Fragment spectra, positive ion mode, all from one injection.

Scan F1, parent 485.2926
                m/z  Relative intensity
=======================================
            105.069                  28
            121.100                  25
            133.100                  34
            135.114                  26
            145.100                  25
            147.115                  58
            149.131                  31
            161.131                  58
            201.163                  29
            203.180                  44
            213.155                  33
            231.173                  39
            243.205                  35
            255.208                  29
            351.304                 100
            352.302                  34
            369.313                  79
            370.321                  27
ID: Ion formula probably C26H45O6S+. Much of the strong signal is not assigned to this ion. Eluted at 5.2 min.

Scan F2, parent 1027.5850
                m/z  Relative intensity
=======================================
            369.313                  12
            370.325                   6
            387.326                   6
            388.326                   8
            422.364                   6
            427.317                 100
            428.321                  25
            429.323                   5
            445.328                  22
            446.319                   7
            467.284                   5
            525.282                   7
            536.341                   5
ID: Ion formula probably C52H92NaO14S2+. Estimated probability 0.68. Eluted at 5.2 min.

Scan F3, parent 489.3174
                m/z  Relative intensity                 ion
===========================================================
            145.102                   8           C11H13+
            147.118                  11
            159.117                   9           C12H15+
            161.128                  10
            163.147                  10
            173.131                   7
            185.045                   7           C8H9O5+
            227.181                   6           C17H23+
            253.193                   6
            427.315                 100 C26H44NaO3+ (loss of CH2O3)
            428.320                  30
            429.314                   8
            443.309                  28 C26H44NaO4+ (loss of CH2O2)
            444.307                   8
            445.328                  11 C26H46NaO4+ (loss of CO2)
            471.307                  95 C27H44NaO5+ (loss of H2O)
            472.309                  31
            489.322                  94 C27H46NaO6+ (precursor)
ID: Likely formula C27H46O6 ([M+Na]+, ion C27H46NaO6+). Likely class: Steroids and steroid derivatives. Estimated probability 0.92. Eluted at 5.2 min.
Structure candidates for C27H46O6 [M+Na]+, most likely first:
  CC(CCC(O)C(C)C(=O)O)C1CCC2C3C(O)CC4CC(O)CCC4(C)C3CC(O)C12C: 7%
  CC(CCCC(C)(O)C(=O)O)C1CCC2C3C(O)CC4CC(O)CCC4(C)C3CC(O)C12C: 5%
  none of these: 88%

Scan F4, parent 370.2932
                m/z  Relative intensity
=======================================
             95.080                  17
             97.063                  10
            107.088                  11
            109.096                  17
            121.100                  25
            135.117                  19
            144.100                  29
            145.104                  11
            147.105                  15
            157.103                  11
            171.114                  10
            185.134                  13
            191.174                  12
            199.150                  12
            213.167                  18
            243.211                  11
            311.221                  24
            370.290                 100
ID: Losses from the precursor: C3H9N to 311.221. Eluted at 5.2 min.

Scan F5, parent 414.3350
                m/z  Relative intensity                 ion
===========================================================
            143.084                  23
            145.100                  70           C11H13+
            147.116                  27           C11H15+
            157.099                  21           C12H13+
            159.116                  45           C12H15+
            171.113                  26
            173.132                  42           C13H17+
            187.148                  26           C14H19+
            197.130                  31
            199.148                  44           C15H19+
            211.147                  31           C16H19+
            213.163                  59           C16H21+
            225.157                  23
            253.195                 100           C19H25+
            254.194                  25
            281.224                  24           C21H29+
            395.292                  92
            396.302                  29
ID: Ion formula probably C27H44NO2+. Likely class: Steroids and steroid derivatives. Estimated probability 0.84. Eluted at 5.3 min.

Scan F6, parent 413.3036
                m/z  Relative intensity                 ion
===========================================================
            119.086                  28            C9H11+
            145.098                  43
            147.114                  29
            159.114                  67
            171.117                  36           C13H15+
            173.130                  37
            185.131                  28           C14H17+
            197.132                  26           C15H17+
            199.147                  43           C15H19+
            211.145                  31
            213.163                  60           C16H21+
            215.180                  27           C16H23+
            253.194                 100           C19H25+
            254.198                  25
            271.204                  32          C19H27O+
            301.212                  29
            395.293                  85 C27H39O2+ (loss of H2O)
            396.297                  38
ID: Likely formula C27H44O5 ([M+H-2H2O]+, ion C27H41O3+). Likely class: Steroids and steroid derivatives. Estimated probability 0.75. Eluted at 5.3 min.

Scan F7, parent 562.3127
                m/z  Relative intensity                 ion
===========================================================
            142.937                   5
            147.968                   6
            148.003                 100
            149.004                   5
            149.992                   5
            401.279                   4
            526.299                  30
            527.295                  14
            528.311                  25
            544.307                   6 C29H47NNaO5S+ (loss of H2O)
            560.272                   4
ID: Ion formula probably C29H49NNaO6S+. Likely class: Steroids and steroid derivatives. Estimated probability 0.67. Eluted at 5.3 min.
Structure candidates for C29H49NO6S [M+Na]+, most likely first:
  CCC1C(=O)C2C3CCC(C(C)CC(C)C(=O)NCCS(=O)(=O)O)C3(C)CCC2C2(C)CCC(O)CC12: 7%
  CC(C=CCC(C)C1CCC2C3C(O)CC4CC(O)CCC4(C)C3CCC12C)C(=O)NCCS(=O)(=O)O (in silico): 6%
  none of these: 87%

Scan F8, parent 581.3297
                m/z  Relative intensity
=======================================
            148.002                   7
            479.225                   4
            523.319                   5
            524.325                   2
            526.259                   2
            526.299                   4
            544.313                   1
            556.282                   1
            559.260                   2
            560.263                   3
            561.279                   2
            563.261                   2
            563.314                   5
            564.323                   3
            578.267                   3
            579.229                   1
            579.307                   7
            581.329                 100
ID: Ion formula probably C29H51NNaO7S+. The selected precursor is its M+1 isotope peak. Eluted at 5.4 min.

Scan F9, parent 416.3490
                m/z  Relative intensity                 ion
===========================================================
            107.082                  19
            119.084                 100            C9H11+
            120.088                   9
            135.079                  17           C9H11O+
            142.126                   8
            145.101                   7           C11H13+
            147.118                  11
            149.130                   9
            159.121                   7
            161.133                  10           C12H17+
            173.130                  12
            175.148                  12           C13H19+
            201.166                  14
            215.179                   9           C16H23+
            243.208                   7           C18H27+
            255.208                   8           C19H27+
            381.314                  17 C27H41O+ (loss of H2O + NH3)
            398.333                  18
ID: Ion formula probably C27H46NO2+. Estimated probability 0.89. Eluted at 5.4 min.

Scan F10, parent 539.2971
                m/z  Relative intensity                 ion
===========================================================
            126.019                  22
            135.116                  10
            147.114                  15
            149.134                  10
            161.131                  17
            189.161                  14
            201.161                  15
            215.176                  20
            229.193                  13
            243.212                  10
            250.105                  17
            255.205                  12
            344.184                  11
            381.311                  43        C25H42NaO+
            441.330                  12 C27H46NaO3+ (loss of H2O4S)
            459.346                  12 C27H48NaO4+ (loss of SO3)
            506.326                 100
            507.331                  10
ID: Ion formula probably C27H48NaO7S+. This scan alone may not settle the call. Estimated probability 0.87. Eluted at 5.5 min.

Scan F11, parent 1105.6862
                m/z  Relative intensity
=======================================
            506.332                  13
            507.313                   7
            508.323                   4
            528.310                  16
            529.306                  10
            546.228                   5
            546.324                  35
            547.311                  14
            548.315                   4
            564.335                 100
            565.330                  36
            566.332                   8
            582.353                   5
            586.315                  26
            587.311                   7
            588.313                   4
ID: Ion formula probably C58H102N2NaO12S2+. Much of the strong signal is not assigned to this ion. Eluted at 5.5 min.

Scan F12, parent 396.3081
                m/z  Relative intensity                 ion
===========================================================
             95.085                  23            C7H11+
             96.080                   9           C6H10N+
            109.096                  11
            129.077                  12
            133.102                  12           C10H13+
            137.092                  13
            144.099                  31
            147.117                  10           C11H15+
            149.131                   9
            193.198                  14
            217.188                  10
            235.209                  21
            237.213                   9
            253.216                  44         C16H29O2+
            254.221                  10
            337.235                  33 C20H33O4+ (loss of C3H9N)
            338.236                  17
            396.307                 100 C23H42NO4+ (precursor)
ID: Ion formula probably C23H42NO4+. Estimated probability 0.87. Eluted at 5.5 min.

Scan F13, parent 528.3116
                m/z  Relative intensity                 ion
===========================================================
            117.047                   6
            123.111                   6
            125.094                   6         C6H14NaO+
            131.083                   6
            148.002                 100
            150.009                   6
            162.139                   8
            175.150                   8          C10H23S+
            176.136                   6
            201.159                   7
            227.177                   7
            243.221                   7
            265.130                   7
            314.139                   7
            369.187                   6      C21H30NaO2S+
            426.335                   6
            427.325                  10
            507.338                  13
ID: Ion formula probably C29H47NNaO4S+. Another ion of the same compound would help confirm this. Estimated probability 0.77. Eluted at 5.7 min.

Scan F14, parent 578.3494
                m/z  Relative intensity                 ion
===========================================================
            126.022                   4         C2H8NO3S+
            148.002                 100
            149.008                   6
            149.998                   8        C5H5NNaOS+
            394.192                   4
            420.205                   4
            526.266                   6
            526.304                   6
            527.304                   5
            542.325                  42
            543.322                  13
            560.343                  12
            561.348                   8
            575.291                   6
            576.277                   4
ID: Ion formula probably C30H53NNaO6S+. Estimated probability 0.80. Eluted at 5.7 min.

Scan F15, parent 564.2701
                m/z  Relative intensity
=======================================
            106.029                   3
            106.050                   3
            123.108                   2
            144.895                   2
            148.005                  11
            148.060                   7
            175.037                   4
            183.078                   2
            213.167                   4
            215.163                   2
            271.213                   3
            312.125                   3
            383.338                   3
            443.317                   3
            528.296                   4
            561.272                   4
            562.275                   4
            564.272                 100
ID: Losses from the precursor: HCl to 528.296. Fragments with one fitting formula: 106.050 C3H8NO3+. Eluted at 5.8 min.

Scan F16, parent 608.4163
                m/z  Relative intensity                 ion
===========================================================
            102.053                   4
            130.018                   6
            130.048                 100
            131.051                  11
            144.065                   8
            148.059                  26
            172.060                  46         C7H10NO4+
            190.070                  75         C7H12NO5+
            561.270                   9
ID: Ion formula probably C34H58NO8+. Another ion of the same compound would help confirm this. Estimated probability 0.60. Eluted at 5.8 min.

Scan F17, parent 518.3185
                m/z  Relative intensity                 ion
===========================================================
            104.106                  50          C5H14NO+
            126.023                  16
            146.980                  35        C2H5NaO4P+
            148.004                  14
            155.083                   8
            159.115                  16
            173.135                  13
            189.172                  10
            199.157                  10
            227.145                  21          C16H19O+
            228.151                  10
            313.260                  33
            337.253                  15
            459.248                 100 C21H41NaO7P+ (loss of C3H9N)
            460.257                  28
            461.233                  10
            462.270                  11
            518.318                  18 C24H50NNaO7P+ (precursor)
ID: A weak lead: LPC 16:0, C24H50NO7P, [M+Na]+. Estimated probability 0.67. Eluted at 5.9 min.

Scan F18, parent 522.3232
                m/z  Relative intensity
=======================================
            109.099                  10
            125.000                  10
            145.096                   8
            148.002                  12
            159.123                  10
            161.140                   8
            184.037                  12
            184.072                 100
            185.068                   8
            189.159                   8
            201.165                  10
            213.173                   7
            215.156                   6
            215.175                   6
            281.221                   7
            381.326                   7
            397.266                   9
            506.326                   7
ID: Fragments with one fitting formula: 161.140 C6H17N4O+, 159.123 C6H15N4O+, 145.096 C6H13N2O2+. Eluted at 6.0 min.

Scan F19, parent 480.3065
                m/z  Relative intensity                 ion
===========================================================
             95.081                   8
             98.985                   8            H4O4P+
            104.104                  80
            111.115                   7
            121.103                   8
            124.997                  22
            126.011                   6
            135.115                  10
            149.134                   5
            155.016                   7
            159.121                   6
            173.016                   7
            184.071                  79        C5H15NO4P+
            185.075                   5
            308.291                  19         C20H38NO+
            309.298                  12
            339.287                 100         C21H39O3+
            340.288                  28
ID: Composition C23H47NO7P+; not identified further. Likely class: Glycerophospholipids. This scan alone may not settle the call. Estimated probability 0.91. Eluted at 6.0 min.

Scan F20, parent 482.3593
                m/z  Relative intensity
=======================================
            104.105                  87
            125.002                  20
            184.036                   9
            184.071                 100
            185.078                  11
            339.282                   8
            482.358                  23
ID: Likely the lipid LPC O-16:0 (C24H52NO6P, [M+H]+). Eluted at 6.0 min.

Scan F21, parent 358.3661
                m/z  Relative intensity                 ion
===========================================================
             96.975                   4
             98.972                   4
            106.080                   4
            107.078                   3
            120.057                   3
            121.085                   3
            314.337                   4
            340.356                  21 C22H46NO+ (loss of H2O)
            341.364                   5
            358.367                 100 C22H48NO2+ (precursor)
ID: Ion formula probably C22H48NO2+. Estimated probability 0.72. Eluted at 6.1 min.

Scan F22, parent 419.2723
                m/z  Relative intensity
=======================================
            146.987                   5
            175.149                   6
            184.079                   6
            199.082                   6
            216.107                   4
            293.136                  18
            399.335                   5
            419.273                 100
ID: Ion formula probably C23H40NaO5+. Another ion of the same compound would help confirm this. Eluted at 6.5 min.

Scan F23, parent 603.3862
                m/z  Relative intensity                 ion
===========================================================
            125.132                   5            C9H17+
            133.103                   5
            141.011                   5
            149.128                   4
            159.113                   6
            162.996                   9
            165.090                 100
            166.090                  12
            181.012                   5
            199.021                  54         C6H8NaO6+
            217.030                   4
            240.039                   4
            265.204                   5
            301.141                   4
            341.297                  11
            446.138                   4
            603.385                   7 C33H56NaO8+ (precursor)
ID: Ion formula probably C33H56NaO8+. This scan alone may not settle the call. Estimated probability 0.78. Eluted at 6.7 min.

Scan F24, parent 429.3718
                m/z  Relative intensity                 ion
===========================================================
            137.046                   5
            137.097                  15           C9H13O+
            161.138                   4
            165.090                 100         C10H13O2+
            166.097                  11
            205.124                   4
ID: Likely formula C29H48O2 ([M+H]+, ion C29H49O2+). Likely class: Prenol lipids. Estimated probability 0.82. Eluted at 6.7 min.
Structure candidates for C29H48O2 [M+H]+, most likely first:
  Cc1c(C)c2c(c(C)c1O)CCC(C)(C=CCC(C)CCCC(C)CCCC(C)C)O2: 19%
  Cc1c(C)c2c(c(C)c1O)CCC(C)(CCCC(C)CCCC(C)CCC1CC1C)O2: 5%
  C=C(C)C(CCC(C)CCCC(C)C)CCC1(C)CCc2c(C)c(O)c(C)c(C)c2O1: 4%
  CCCCCCCCCCCCCC=CCC1(C)CCc2c(C)c(O)c(C)c(C)c2O1: 3%
  none of these: 69%

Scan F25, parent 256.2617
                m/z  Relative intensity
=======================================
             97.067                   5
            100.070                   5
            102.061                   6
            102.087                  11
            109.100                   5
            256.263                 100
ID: Ion formula probably C16H34NO+. Eluted at 7.0 min.

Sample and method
Source given for the study: animalia
Mass spectrometer: maXis
Preparation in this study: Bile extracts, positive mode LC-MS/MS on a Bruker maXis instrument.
Material: bile
Method: positive mode LC-MS/MS, maXis
Data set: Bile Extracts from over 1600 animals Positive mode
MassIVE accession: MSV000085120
